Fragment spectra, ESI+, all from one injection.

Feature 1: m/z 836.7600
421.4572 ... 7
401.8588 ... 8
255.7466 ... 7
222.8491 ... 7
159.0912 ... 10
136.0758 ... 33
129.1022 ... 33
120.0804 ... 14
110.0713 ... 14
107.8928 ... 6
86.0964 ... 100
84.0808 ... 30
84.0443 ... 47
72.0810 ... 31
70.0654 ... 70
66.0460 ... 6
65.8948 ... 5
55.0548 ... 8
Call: Low-mass fragments fit 159.0912 C10H11N2+, 136.0758 C8H10NO+, 129.1022 C6H13N2O+, 120.0804 C8H10N+, 110.0713 C5H8N3+, 86.0964 C5H12N+, 84.0808 C5H10N+, 84.0443 C4H6NO+, 72.0810 C4H10N+, 70.0654 C4H8N+. Often a marker: 136.0758 (tyrosine immonium), 86.0964 (leucine or isoleucine immonium), 84.0808 (lysine or pipecolate immonium); isomers are possible. No confident formula. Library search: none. Observed at 4.5 min.

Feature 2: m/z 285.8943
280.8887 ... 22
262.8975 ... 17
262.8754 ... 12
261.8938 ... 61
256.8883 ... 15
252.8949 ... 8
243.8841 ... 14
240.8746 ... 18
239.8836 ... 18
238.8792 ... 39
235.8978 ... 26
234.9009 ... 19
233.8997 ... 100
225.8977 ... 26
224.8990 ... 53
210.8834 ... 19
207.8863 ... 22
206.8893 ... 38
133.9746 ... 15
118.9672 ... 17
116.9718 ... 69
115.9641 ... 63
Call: Reads as inorganic or metal-containing ion. Estimated probability 0.65. Observed at 11.8 min.

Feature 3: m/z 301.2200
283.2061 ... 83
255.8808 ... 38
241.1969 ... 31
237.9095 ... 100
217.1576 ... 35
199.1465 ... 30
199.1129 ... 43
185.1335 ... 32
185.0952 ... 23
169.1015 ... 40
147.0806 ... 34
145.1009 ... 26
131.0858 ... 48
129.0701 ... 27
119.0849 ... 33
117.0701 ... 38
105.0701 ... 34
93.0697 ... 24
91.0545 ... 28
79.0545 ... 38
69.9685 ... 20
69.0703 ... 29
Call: Low-mass fragments fit 93.0697 C7H9+, 91.0545 C7H7+, 79.0545 C6H7+, 69.0703 C5H9+. Often a marker: 91.0545 (benzyl or tropylium); isomers are possible. No confident formula. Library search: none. Observed at 4.8 min.

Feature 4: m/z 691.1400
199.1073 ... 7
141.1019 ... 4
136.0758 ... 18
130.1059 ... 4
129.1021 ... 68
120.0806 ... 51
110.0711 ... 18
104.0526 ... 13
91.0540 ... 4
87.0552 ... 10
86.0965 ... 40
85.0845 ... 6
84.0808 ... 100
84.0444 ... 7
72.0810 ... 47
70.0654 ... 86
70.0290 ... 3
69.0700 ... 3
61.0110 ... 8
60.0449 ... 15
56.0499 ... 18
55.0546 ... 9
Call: Low-mass fragments fit 136.0758 C8H10NO+, 129.1021 C6H13N2O+, 120.0806 C8H10N+, 110.0711 C5H8N3+, 87.0552 C3H7N2O+, 86.0965 C5H12N+, 84.0808 C5H10N+, 84.0444 C4H6NO+, 72.0810 C4H10N+, 70.0654 C4H8N+, 60.0449 C2H6NO+, 56.0499 C3H6N+, 55.0546 C4H7+. Often a marker: 136.0758 (tyrosine immonium), 120.0806 (phenylalanine immonium), 110.0711 (histidine immonium); isomers are possible. No confident formula. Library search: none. Observed at 4.2 min.

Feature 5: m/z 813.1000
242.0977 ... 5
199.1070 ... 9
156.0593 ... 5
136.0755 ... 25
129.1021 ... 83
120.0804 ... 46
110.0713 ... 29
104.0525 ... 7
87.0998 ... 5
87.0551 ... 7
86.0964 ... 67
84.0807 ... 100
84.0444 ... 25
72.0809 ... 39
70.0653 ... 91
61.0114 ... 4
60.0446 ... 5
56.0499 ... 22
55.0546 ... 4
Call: Low-mass fragments fit 136.0755 C8H10NO+, 129.1021 C6H13N2O+, 120.0804 C8H10N+, 110.0713 C5H8N3+, 87.0551 C3H7N2O+, 86.0964 C5H12N+, 84.0807 C5H10N+, 84.0444 C4H6NO+, 72.0809 C4H10N+, 70.0653 C4H8N+, 56.0499 C3H6N+. Often a marker: 136.0755 (tyrosine immonium), 120.0804 (phenylalanine immonium), 110.0713 (histidine immonium); isomers are possible. No confident formula. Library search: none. Observed at 4.2 min.

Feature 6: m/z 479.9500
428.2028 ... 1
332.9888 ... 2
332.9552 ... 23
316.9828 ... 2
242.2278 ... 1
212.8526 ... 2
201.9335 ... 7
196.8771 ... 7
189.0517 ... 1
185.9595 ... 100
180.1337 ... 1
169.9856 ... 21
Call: Reads as inorganic or metal-containing ion. Estimated probability 0.80. Observed at 0.3 min.

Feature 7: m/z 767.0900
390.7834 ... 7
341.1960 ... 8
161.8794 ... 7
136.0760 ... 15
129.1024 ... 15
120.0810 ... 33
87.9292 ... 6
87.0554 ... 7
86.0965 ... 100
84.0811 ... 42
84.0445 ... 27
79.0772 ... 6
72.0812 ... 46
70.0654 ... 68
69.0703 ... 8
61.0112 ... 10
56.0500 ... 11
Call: Low-mass fragments fit 136.0760 C8H10NO+, 129.1024 C6H13N2O+, 120.0810 C8H10N+, 87.0554 C3H7N2O+, 86.0965 C5H12N+, 84.0811 C5H10N+, 84.0445 C4H6NO+, 72.0812 C4H10N+, 70.0654 C4H8N+, 69.0703 C5H9+, 56.0500 C3H6N+. Often a marker: 120.0810 (phenylalanine immonium), 86.0965 (leucine or isoleucine immonium), 84.0811 (lysine or pipecolate immonium); isomers are possible. No confident formula. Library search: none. Observed at 5.0 min.

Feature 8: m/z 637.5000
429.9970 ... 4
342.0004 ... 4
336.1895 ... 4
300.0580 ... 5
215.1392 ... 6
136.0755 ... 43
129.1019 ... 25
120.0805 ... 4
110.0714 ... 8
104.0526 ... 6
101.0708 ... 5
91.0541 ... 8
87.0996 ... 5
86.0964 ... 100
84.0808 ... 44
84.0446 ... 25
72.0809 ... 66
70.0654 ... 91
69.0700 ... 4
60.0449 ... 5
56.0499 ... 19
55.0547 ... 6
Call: Low-mass fragments fit 136.0755 C8H10NO+, 129.1019 C6H13N2O+, 110.0714 C5H8N3+, 101.0708 C4H9N2O+, 91.0541 C7H7+, 86.0964 C5H12N+, 84.0808 C5H10N+, 84.0446 C4H6NO+, 72.0809 C4H10N+, 70.0654 C4H8N+, 56.0499 C3H6N+, 55.0547 C4H7+. Often a marker: 136.0755 (tyrosine immonium), 86.0964 (leucine or isoleucine immonium), 84.0808 (lysine or pipecolate immonium); isomers are possible. No confident formula. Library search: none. Observed at 4.3 min.

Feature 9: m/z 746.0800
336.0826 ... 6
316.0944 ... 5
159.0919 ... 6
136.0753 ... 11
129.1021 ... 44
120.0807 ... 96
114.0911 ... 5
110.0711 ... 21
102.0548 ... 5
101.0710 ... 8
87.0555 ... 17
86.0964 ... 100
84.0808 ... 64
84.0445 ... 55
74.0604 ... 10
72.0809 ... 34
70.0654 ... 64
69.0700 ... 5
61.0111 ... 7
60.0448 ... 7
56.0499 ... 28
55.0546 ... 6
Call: Low-mass fragments fit 159.0919 C10H11N2+, 136.0753 C8H10NO+, 129.1021 C6H13N2O+, 120.0807 C8H10N+, 114.0911 C6H12NO+, 110.0711 C5H8N3+, 102.0548 C4H8NO2+, 101.0710 C4H9N2O+, 87.0555 C3H7N2O+, 86.0964 C5H12N+, 84.0808 C5H10N+, 84.0445 C4H6NO+, 74.0604 C3H8NO+, 72.0809 C4H10N+, 70.0654 C4H8N+, 60.0448 C2H6NO+, 56.0499 C3H6N+, 55.0546 C4H7+. Often a marker: 120.0807 (phenylalanine immonium), 110.0711 (histidine immonium), 86.0964 (leucine or isoleucine immonium); isomers are possible. No confident formula. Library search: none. Observed at 4.1 min.

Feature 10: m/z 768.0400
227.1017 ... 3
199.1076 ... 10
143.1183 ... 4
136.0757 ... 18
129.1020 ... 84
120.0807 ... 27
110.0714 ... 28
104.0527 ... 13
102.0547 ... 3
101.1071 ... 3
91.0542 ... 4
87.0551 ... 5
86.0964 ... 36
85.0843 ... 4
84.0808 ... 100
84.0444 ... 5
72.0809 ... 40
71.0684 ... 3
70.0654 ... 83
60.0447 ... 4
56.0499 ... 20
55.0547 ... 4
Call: Low-mass fragments fit 136.0757 C8H10NO+, 129.1020 C6H13N2O+, 120.0807 C8H10N+, 110.0714 C5H8N3+, 87.0551 C3H7N2O+, 86.0964 C5H12N+, 84.0808 C5H10N+, 84.0444 C4H6NO+, 72.0809 C4H10N+, 70.0654 C4H8N+, 56.0499 C3H6N+. Often a marker: 136.0757 (tyrosine immonium), 120.0807 (phenylalanine immonium), 110.0714 (histidine immonium); isomers are possible. No confident formula. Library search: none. Observed at 4.2 min.

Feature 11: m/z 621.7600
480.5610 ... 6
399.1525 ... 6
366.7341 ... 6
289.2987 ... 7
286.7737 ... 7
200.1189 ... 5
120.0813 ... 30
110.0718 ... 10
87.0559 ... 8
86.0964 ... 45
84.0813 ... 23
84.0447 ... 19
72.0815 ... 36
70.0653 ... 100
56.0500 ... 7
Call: Low-mass fragments fit 120.0813 C8H10N+, 86.0964 C5H12N+, 84.0813 C5H10N+, 84.0447 C4H6NO+, 70.0653 C4H8N+, 56.0500 C3H6N+. Often a marker: 120.0813 (phenylalanine immonium), 86.0964 (leucine or isoleucine immonium), 84.0813 (lysine or pipecolate immonium); isomers are possible. No confident formula. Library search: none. Observed at 4.0 min.

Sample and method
Organism: Mus musculus
MS platform: Q Exactive
Sample: material: uterus; method: C18 reverse phase, positive ESI, Q Exactive; sex: female; extract: methanol-water (1:1)
Title: ABX 3D Mouse Plates 17-21
Tags: Antibiotics, mouse models
